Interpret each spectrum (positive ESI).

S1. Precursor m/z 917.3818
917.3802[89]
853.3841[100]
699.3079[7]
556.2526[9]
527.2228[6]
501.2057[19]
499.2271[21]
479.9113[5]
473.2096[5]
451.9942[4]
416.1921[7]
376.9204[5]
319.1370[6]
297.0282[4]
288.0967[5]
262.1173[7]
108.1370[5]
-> Best ion formula, uncertain: C38H58N10NaO13S+. This ion alone may not settle the call. Eluted at 1.6 min.

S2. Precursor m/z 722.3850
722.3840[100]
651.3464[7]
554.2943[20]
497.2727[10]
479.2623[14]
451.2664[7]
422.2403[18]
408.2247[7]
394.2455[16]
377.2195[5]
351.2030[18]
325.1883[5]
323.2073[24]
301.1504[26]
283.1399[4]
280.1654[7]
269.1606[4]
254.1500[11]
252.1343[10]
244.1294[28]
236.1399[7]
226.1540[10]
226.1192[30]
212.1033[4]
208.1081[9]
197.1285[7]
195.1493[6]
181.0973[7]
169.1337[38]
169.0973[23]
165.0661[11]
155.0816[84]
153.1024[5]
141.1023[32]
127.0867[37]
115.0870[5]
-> Ion C32H52N9O10+, likely [M+H]+ of C32H51N9O10; structure open. Confidence 0.78. Eluted at 1.7 min.

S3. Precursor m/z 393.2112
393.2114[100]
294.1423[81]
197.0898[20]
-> Ion C17H30N4NaO5+, likely [M+Na]+ of C17H30N4O5; structure open. Confidence 0.84. Eluted at 1.6 min.
Ranked candidates for C17H30N4O5 [M+Na]+: CC(C)C(N)C(=O)NCC(=O)N1CCCC1C(=O)NC(C(=O)O)C(C)C (in silico): 17%; not listed: 83%

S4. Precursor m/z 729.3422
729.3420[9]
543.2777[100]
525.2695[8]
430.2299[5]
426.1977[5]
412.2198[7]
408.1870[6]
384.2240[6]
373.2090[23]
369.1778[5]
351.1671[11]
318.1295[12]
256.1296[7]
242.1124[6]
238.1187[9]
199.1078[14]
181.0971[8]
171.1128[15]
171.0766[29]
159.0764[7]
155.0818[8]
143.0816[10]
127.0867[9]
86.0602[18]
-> Best ion formula, uncertain: C30H49N8O13+. Confidence 0.59. Eluted at 1.6 min.

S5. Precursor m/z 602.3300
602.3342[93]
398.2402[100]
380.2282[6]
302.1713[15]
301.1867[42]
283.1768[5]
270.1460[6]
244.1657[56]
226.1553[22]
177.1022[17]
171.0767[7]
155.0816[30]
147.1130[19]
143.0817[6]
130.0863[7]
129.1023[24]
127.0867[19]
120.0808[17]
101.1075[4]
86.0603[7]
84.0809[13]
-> Low-mass fragments fit 155.0816 C7H11N2O2+, 147.1130 C6H15N2O2+, 129.1023 C6H13N2O+, 127.0867 C6H11N2O+, 120.0808 C8H10N+. Often a marker: 120.0808 (phenylalanine immonium); isomers are possible. Ranked ion formulas (unconfirmed): C29H44N7O7+ 0.21. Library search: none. Eluted at 1.7 min.

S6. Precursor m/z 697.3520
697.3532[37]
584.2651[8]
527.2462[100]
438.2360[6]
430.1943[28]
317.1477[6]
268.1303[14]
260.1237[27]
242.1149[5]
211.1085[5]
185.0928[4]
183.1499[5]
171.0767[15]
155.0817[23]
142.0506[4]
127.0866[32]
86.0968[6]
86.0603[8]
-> Ion C30H49N8O11+, likely [M+H]+ of C30H48N8O11; structure open. Likely class: Polypeptides. Confidence 0.81. Eluted at 1.6 min.

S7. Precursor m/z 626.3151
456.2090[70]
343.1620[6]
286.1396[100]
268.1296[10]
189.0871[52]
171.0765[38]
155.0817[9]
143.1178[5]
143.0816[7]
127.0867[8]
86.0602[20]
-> Best ion formula, uncertain: C27H44N7O10+. Confidence 0.66. Eluted at 1.5 min.

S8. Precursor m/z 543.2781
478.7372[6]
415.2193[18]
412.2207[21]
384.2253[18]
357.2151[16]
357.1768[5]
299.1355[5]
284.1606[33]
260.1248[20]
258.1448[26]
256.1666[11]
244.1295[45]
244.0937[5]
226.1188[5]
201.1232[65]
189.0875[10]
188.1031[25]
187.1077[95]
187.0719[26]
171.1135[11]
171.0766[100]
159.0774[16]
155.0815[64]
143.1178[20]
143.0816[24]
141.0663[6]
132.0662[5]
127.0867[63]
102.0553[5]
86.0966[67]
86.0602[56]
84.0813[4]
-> Ion C23H39N6O9+, likely [M+H]+ of C23H38N6O9; structure open. A better scan would help confirm this. Confidence 0.86. Eluted at 1.7 min.

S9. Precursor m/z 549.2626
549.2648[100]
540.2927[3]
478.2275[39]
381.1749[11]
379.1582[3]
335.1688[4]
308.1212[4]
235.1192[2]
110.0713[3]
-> Ion C23H38N6NaO8+, likely [M+Na]+ of C23H38N6O8; structure open. This ion alone may not settle the call. Confidence 0.77. Eluted at 1.7 min.

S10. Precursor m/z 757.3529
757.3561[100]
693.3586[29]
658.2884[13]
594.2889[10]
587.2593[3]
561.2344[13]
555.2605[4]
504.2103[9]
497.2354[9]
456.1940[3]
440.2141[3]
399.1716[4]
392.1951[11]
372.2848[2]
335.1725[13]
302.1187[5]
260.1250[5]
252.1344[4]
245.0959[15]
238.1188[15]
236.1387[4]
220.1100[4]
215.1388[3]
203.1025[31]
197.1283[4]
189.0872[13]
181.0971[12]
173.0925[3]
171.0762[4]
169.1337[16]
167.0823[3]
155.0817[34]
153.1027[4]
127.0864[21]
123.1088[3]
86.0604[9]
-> Low-mass fragments fit 171.0762 C7H11N2O3+, 169.1337 C9H17N2O+, 155.0817 C7H11N2O2+, 127.0864 C6H11N2O+, 86.0604 C4H8NO+. No confident formula. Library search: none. Eluted at 1.6 min.

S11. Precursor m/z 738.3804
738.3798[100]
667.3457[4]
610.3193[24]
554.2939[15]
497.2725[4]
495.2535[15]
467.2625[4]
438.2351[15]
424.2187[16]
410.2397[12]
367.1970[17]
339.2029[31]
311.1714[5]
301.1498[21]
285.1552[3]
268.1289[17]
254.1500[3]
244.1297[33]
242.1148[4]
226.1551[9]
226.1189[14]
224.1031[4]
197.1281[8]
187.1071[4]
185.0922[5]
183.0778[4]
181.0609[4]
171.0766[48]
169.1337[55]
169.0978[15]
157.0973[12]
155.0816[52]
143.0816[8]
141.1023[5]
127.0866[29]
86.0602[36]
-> Best ion formula, uncertain: C32H52N9O11+. Confidence 0.74. Eluted at 1.6 min.

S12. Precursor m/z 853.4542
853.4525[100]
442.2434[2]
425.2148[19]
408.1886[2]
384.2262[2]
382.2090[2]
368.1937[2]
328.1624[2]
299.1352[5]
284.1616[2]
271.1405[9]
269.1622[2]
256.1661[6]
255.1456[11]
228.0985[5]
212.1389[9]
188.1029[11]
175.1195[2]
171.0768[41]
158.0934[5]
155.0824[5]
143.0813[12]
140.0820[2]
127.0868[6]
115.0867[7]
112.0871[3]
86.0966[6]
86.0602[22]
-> Best ion formula, uncertain: C36H61N12O12+. Confidence 0.63. Eluted at 1.6 min.

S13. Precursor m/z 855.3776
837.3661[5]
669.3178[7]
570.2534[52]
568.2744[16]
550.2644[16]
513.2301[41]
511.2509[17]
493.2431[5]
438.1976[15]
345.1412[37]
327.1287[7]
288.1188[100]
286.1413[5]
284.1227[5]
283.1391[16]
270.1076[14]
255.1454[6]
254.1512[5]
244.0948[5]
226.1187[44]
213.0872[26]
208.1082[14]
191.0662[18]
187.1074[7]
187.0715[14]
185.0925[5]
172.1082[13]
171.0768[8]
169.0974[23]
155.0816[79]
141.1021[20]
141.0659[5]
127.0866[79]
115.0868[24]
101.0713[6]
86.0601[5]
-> Low-mass fragments fit 169.0974 C8H13N2O2+, 155.0816 C7H11N2O2+, 141.1021 C7H13N2O+, 127.0866 C6H11N2O+, 115.0868 C5H11N2O+. No confident formula. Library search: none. Eluted at 1.6 min.

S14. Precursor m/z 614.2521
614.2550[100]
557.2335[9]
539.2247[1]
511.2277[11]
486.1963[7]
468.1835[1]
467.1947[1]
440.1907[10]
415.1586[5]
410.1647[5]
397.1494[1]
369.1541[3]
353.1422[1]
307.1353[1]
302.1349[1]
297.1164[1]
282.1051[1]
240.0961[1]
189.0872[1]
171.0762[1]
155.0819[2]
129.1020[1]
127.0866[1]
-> Ion C26H37N7NaO9+, likely [M+Na]+ of C26H37N7O9; structure open. Confidence 0.80. Eluted at 1.7 min.
Ranked candidates for C26H37N7O9 [M+Na]+: CC(NC(=O)CNC(=O)C1CC(O)CN1C(=O)C(Cc1ccccc1)NC(=O)CN)C(=O)NC(C)C(=O)NCC(=O)O (in silico): 13%; not listed: 87%

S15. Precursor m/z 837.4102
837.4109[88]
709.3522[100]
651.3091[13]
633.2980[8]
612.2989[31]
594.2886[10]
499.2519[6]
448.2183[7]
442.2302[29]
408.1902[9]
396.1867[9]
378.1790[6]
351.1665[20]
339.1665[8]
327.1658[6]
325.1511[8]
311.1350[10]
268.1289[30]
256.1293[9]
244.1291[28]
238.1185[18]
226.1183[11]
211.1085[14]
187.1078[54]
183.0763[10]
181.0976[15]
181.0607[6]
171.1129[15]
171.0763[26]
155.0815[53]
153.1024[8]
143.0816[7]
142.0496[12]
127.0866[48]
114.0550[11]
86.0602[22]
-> Ion C36H57N10O13+, likely [M+H]+ of C36H56N10O13; structure open. Confidence 0.81. Eluted at 1.6 min.

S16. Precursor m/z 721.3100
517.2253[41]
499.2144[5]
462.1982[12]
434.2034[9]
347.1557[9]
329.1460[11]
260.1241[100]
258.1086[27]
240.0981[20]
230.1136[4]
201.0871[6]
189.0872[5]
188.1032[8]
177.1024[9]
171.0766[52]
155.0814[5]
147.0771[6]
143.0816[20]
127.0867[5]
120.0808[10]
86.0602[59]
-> Low-mass fragments fit 171.0766 C7H11N2O3+, 147.0771 C5H11N2O3+, 143.0816 C6H11N2O2+, 120.0808 C8H10N+, 86.0602 C4H8NO+. Ranked ion formulas (unconfirmed): C38H49N4O6S2+ 0.23; C25H49N6O18+ 0.08. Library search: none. Eluted at 1.6 min.

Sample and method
Organism: Pseudomonas sp. 1606 and Bacillus
Acquired on: Q Exactive
Preparation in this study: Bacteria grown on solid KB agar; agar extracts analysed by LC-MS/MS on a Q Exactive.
Time: 24 h
Dataset: Pseud Bac interaction
